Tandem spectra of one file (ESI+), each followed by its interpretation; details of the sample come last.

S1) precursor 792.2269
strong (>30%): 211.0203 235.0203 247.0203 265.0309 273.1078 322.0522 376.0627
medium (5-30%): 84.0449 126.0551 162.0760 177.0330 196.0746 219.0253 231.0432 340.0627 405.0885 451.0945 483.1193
Small ions: 126.0551 C6H8NO2+, 84.0449 C4H6NO+. Commonly read as 84.0449 (glutamate or glutamine fragment), though other structures fit. Retention 236 s.

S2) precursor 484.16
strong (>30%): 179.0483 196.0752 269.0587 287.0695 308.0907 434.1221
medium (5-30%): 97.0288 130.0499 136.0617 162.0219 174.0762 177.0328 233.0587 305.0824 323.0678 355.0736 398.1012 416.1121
Small ions: 136.0617 C5H6N5+, 130.0499 C5H8NO3+, 97.0288 C5H5O2+. Commonly read as 136.0617 (protonated adenine), though other structures fit. Retention 238 s.

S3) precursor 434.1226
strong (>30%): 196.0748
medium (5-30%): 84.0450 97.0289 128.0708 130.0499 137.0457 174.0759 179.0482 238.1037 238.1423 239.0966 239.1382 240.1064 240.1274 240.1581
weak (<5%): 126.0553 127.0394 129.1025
Small ions: 137.0457 C5H5N4O+, 130.0499 C5H8NO3+, 128.0708 C6H10NO2+, 97.0289 C5H5O2+, 84.0450 C4H6NO+. Retention 237 s.

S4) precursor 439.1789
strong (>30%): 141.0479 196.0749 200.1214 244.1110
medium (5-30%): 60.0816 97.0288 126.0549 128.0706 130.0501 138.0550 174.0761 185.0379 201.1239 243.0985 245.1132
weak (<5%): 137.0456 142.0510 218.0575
Small ions: 138.0550 C7H8NO2+, 130.0501 C5H8NO3+, 128.0706 C6H10NO2+, 126.0549 C6H8NO2+, 97.0288 C5H5O2+. Retention 238 s.

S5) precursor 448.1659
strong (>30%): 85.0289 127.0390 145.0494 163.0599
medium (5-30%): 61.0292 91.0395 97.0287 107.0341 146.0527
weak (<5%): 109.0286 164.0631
Small ions: 127.0390 C6H7O3+, 107.0341 C3H7O4+, 97.0287 C5H5O2+, 91.0395 C3H7O3+, 85.0289 C4H5O2+. Retention 233 s.

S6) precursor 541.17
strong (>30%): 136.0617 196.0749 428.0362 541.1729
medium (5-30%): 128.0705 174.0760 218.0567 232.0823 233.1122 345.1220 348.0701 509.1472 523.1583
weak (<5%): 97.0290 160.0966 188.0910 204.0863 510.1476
Small ions: 136.0617 C5H6N5+, 128.0705 C6H10NO2+, 97.0290 C5H5O2+. Commonly read as 136.0617 (protonated adenine), though other structures fit. Retention 237 s.

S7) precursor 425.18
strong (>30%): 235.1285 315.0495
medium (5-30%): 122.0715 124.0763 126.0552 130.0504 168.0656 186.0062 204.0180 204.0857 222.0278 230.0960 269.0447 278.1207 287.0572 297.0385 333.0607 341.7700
Small ions: 168.0656 C8H10NO3+, 130.0504 C5H8NO3+, 126.0552 C6H8NO2+, 124.0763 C7H10NO+, 122.0715 C6H8N3+. Retention 244 s.

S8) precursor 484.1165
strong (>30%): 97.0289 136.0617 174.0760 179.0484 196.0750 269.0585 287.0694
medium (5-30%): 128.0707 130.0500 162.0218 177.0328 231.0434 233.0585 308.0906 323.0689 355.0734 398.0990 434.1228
Small ions: 136.0617 C5H6N5+, 130.0500 C5H8NO3+, 128.0707 C6H10NO2+, 97.0289 C5H5O2+. Commonly read as 136.0617 (protonated adenine), though other structures fit. Retention 236 s.

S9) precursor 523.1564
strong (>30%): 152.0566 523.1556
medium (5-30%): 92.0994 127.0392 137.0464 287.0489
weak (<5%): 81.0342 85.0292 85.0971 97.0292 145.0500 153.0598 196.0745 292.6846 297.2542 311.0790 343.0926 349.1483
Small ions: 137.0464 C5H5N4O+, 127.0392 C6H7O3+. Retention 243 s.

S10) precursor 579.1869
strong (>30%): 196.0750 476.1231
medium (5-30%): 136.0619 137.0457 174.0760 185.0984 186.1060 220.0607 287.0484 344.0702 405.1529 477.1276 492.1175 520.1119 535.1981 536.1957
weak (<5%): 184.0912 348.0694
Small ions: 137.0457 C5H5N4O+, 136.0619 C5H6N5+. Retention 237 s.

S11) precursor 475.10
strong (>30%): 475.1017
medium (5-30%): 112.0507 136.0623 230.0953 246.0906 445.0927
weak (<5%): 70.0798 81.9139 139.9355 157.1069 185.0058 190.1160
Small ions: 136.0623 C5H6N5+, 112.0507 C4H6N3O+. Commonly read as 136.0623 (protonated adenine), though other structures fit. Retention 233 s.

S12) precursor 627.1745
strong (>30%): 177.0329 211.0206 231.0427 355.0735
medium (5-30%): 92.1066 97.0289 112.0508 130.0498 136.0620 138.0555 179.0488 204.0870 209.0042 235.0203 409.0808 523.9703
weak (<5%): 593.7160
Small ions: 138.0555 C7H8NO2+, 136.0620 C5H6N5+, 130.0498 C5H8NO3+, 112.0508 C4H6N3O+, 97.0289 C5H5O2+. Retention 241 s.

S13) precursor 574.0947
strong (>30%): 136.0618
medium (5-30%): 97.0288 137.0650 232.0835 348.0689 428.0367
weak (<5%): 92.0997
Small ions: 136.0618 C5H6N5+, 97.0288 C5H5O2+. Commonly read as 136.0618 (protonated adenine), though other structures fit. Retention 242 s.

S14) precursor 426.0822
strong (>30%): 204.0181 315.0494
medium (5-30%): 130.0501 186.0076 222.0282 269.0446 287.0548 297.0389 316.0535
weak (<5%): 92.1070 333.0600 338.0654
Reads as metal adduct ion. (p = 0.50). Retention 245 s.

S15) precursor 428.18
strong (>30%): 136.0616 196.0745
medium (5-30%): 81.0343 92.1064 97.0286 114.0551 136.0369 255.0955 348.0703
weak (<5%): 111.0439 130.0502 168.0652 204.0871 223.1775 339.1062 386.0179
Small ions: 114.0551 C5H8NO2+, 97.0286 C5H5O2+, 81.0343 C5H5O+. Retention 240 s.

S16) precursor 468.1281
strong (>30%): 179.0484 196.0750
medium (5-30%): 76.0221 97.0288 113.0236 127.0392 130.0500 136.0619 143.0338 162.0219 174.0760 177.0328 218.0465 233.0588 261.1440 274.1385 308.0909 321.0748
Small ions: 136.0619 C5H6N5+, 130.0500 C5H8NO3+, 127.0392 C6H7O3+, 113.0236 C5H5O3+, 97.0288 C5H5O2+. Retention 237 s.

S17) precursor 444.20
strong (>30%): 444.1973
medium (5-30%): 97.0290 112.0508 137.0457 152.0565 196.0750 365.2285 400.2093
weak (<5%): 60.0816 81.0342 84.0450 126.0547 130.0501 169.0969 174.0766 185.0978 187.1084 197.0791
Small ions: 174.0766 C7H12NO4+, 137.0457 C5H5N4O+, 130.0501 C5H8NO3+, 112.0508 C4H6N3O+, 97.0290 C5H5O2+, 84.0450 C4H6NO+, 81.0342 C5H5O+. Retention 238 s.

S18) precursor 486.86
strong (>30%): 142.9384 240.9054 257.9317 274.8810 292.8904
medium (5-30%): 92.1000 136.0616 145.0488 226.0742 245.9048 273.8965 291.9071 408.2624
Reads as inorganic or metal-containing ion. (p = 0.65). Retention 219 s.

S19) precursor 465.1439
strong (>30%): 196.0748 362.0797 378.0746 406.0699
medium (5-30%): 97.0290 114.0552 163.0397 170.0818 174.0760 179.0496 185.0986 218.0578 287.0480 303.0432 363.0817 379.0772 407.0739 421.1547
Small ions: 170.0818 C8H12NO3+, 114.0552 C5H8NO2+, 97.0290 C5H5O2+. Retention 238 s.

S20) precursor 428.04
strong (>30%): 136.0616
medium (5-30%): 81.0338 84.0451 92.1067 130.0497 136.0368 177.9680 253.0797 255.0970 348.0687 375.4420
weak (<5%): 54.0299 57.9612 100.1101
Small ions: 84.0451 C4H6NO+, 81.0338 C5H5O+. Retention 243 s.

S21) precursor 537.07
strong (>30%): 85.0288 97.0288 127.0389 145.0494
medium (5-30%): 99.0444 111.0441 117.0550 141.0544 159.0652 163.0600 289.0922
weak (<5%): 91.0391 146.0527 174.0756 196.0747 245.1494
Small ions: 127.0389 C6H7O3+, 117.0550 C5H9O3+, 111.0441 C6H7O2+, 99.0444 C5H7O2+, 97.0288 C5H5O2+, 85.0288 C4H5O2+. Retention 235 s.

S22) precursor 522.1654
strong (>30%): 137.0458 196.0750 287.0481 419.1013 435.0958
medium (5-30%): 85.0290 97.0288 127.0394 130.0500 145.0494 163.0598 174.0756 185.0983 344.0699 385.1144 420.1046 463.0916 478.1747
Small ions: 137.0458 C5H5N4O+, 130.0500 C5H8NO3+, 127.0394 C6H7O3+, 97.0288 C5H5O2+, 85.0290 C4H5O2+. Retention 237 s.

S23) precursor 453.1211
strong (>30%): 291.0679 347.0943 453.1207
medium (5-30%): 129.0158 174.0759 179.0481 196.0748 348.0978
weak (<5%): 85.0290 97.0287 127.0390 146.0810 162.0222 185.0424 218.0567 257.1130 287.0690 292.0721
Small ions: 127.0390 C6H7O3+, 97.0287 C5H5O2+, 85.0290 C4H5O2+. Retention 235 s.

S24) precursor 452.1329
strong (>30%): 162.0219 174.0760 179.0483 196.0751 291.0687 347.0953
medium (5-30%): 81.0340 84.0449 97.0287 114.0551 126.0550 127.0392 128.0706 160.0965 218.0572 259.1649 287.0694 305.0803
Small ions: 128.0706 C6H10NO2+, 127.0392 C6H7O3+, 126.0550 C6H8NO2+, 114.0551 C5H8NO2+, 97.0287 C5H5O2+, 84.0449 C4H6NO+, 81.0340 C5H5O+. Commonly read as 84.0449 (glutamate or glutamine fragment), though other structures fit. Retention 239 s.

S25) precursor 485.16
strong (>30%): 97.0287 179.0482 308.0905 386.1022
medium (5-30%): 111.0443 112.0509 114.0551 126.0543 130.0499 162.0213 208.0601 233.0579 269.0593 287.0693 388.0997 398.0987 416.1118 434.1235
Small ions: 130.0499 C5H8NO3+, 114.0551 C5H8NO2+, 112.0509 C4H6N3O+, 111.0443 C6H7O2+, 97.0287 C5H5O2+. Retention 243 s.

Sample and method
Organism or sample type: Theonella swinhoei
Instrument: Q Exactive
Preparation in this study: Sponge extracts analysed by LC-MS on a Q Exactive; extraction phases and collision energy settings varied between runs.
Material: sponge tissue
Data set: Theonella swinhoei (white chemotype)
